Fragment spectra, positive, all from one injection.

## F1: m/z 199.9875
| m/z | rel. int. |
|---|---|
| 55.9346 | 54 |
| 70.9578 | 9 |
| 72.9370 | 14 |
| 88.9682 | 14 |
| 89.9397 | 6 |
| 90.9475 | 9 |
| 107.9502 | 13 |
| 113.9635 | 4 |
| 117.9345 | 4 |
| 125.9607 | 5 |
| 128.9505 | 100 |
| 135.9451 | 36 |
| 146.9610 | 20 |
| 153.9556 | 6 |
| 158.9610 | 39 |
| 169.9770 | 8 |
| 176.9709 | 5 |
Likely inorganic or metal-containing ion. (p = 0.80). Observed at 6.1 min.

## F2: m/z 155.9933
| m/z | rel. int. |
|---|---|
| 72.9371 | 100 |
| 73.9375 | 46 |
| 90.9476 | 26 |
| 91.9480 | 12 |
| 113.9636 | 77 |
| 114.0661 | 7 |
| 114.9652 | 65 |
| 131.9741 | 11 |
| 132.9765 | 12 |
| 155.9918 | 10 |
Likely inorganic or metal-containing ion. (p = 0.80). Observed at 6.1 min.

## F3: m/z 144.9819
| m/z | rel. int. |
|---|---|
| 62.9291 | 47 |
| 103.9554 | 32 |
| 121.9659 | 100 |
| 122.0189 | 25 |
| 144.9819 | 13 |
Likely inorganic or metal-containing ion. (p = 0.80). Observed at 6.2 min.

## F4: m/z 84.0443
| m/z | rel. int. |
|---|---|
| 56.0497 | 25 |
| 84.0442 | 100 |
Neutral losses: CO to 56.0497. Ion C4H6NO+, likely [M+H]+ of C4H5NO; structure open. (p = 0.80). Observed at 6.2 min.

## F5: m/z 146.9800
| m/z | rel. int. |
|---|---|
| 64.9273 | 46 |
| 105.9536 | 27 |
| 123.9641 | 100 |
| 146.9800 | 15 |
Likely inorganic or metal-containing ion. (p = 0.80). Observed at 6.2 min.

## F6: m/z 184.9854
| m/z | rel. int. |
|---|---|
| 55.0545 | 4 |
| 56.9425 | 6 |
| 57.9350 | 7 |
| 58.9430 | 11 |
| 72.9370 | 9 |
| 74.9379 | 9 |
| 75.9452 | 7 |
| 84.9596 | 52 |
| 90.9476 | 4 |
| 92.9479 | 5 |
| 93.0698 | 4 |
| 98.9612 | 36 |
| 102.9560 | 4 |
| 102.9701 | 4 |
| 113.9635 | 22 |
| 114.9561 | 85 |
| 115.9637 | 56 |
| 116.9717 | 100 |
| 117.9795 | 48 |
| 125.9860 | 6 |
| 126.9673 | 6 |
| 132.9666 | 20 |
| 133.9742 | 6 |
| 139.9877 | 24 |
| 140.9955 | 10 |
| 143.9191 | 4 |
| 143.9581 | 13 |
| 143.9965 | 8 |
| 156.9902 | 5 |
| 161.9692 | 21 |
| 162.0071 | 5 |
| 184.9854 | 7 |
Likely inorganic or metal-containing ion. (p = 0.80). Observed at 6.1 min.

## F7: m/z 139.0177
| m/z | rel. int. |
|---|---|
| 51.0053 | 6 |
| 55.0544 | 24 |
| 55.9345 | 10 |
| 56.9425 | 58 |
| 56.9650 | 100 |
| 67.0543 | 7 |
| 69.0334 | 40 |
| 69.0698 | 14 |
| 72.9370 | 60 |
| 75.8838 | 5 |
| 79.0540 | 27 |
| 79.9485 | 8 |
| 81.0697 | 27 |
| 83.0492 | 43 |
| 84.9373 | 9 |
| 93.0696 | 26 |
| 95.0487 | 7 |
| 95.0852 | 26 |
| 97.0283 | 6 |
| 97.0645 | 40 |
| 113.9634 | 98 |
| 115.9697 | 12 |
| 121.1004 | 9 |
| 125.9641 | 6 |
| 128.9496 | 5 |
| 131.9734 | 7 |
Likely inorganic or metal-containing ion. This scan alone may not settle the call. (p = 0.78). Observed at 6.2 min.

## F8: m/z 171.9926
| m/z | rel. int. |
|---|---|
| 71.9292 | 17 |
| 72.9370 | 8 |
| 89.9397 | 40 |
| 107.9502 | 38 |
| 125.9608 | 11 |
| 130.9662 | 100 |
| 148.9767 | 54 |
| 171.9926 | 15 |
Likely inorganic or metal-containing ion. (p = 0.80). Observed at 6.2 min.

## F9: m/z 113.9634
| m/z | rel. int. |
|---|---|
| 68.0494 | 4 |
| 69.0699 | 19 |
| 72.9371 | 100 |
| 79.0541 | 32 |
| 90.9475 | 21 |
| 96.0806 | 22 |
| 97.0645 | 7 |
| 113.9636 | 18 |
Probably not a sample metabolite as such: iron adduct ion, FeC2H4NO+. (p = 0.97). Observed at 6.1 min.

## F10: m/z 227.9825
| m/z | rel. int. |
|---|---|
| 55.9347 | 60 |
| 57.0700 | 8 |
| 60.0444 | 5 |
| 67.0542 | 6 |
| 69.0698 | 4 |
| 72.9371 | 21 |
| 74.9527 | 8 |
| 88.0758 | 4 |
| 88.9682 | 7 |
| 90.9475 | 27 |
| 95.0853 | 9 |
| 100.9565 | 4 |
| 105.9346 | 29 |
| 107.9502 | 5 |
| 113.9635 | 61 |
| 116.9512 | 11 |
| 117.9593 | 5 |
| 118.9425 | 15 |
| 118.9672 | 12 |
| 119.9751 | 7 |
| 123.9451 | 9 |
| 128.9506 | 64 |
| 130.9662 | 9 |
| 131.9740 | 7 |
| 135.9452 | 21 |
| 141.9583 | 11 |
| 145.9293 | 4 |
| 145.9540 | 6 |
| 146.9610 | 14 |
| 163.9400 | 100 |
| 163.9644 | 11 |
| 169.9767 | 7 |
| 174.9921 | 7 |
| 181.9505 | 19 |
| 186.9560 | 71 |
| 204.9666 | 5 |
Likely inorganic or metal-containing ion. (p = 0.80). Observed at 6.1 min.

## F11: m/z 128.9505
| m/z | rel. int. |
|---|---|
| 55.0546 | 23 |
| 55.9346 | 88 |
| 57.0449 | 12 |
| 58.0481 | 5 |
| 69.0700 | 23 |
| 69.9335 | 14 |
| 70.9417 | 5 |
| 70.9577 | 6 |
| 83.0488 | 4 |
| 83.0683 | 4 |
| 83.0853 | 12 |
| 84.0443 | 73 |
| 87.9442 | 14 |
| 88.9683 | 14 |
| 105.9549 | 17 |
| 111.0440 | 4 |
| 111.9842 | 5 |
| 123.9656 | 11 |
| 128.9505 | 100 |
Tentative composition C2H3Cl2O2+. Some main peaks are unassigned, so the spectrum may be mixed. Observed at 6.2 min.

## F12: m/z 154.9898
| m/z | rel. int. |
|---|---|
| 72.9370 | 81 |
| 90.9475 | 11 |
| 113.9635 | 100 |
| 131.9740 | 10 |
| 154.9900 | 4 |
Likely inorganic or metal-containing ion. (p = 0.80). Observed at 6.2 min.

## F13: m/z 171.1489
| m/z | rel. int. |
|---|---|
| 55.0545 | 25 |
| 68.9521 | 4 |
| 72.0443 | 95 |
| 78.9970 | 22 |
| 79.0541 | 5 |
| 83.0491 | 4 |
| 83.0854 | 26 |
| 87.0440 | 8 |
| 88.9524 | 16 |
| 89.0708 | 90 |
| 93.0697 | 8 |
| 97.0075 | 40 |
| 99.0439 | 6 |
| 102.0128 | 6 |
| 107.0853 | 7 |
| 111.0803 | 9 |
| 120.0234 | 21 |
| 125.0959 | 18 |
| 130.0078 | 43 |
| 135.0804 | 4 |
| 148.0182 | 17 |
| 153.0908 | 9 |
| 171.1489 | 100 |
Assigned ions: 89.0708 C3H9N2O+, 83.0854 C6H11+, 72.0443 C3H6NO+, 55.0545 C4H7+. Ion C9H19N2O+, likely [M+H]+ of C9H18N2O; structure open. (p = 0.75). Observed at 6.1 min.
Chance of each structure for C9H18N2O [M+H]+: 3-Cyclohexyl-1,1-dimethylurea, CN(C)C(=O)NC1CCCCC1: 0.41; none of these: 0.59

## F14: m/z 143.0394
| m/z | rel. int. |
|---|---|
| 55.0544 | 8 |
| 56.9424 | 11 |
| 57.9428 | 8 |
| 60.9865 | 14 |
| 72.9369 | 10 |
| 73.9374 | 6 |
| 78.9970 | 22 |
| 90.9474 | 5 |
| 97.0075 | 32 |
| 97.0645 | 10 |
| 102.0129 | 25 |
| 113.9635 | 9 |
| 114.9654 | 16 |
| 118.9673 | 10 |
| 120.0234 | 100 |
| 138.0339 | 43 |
Small ions: 97.0645 C6H9O+. No confident formula. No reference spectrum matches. Observed at 6.2 min.

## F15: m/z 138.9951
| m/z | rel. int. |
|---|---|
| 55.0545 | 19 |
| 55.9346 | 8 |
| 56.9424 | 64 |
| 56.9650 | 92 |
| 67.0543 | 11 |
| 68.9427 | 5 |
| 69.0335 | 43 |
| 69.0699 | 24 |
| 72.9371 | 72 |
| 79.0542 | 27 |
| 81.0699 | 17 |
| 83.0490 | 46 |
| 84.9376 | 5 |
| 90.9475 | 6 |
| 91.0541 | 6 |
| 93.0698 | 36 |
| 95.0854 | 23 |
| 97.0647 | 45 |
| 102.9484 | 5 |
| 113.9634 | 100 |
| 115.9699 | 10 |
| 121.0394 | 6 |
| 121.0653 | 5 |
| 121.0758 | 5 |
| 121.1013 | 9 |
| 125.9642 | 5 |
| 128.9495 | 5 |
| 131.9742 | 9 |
Likely inorganic or metal-containing ion. (p = 0.80). Observed at 6.1 min.

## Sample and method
Mass spectrometer: Q Exactive
This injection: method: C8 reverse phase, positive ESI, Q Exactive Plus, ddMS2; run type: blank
Project: Mice GIMap Stomach Positive
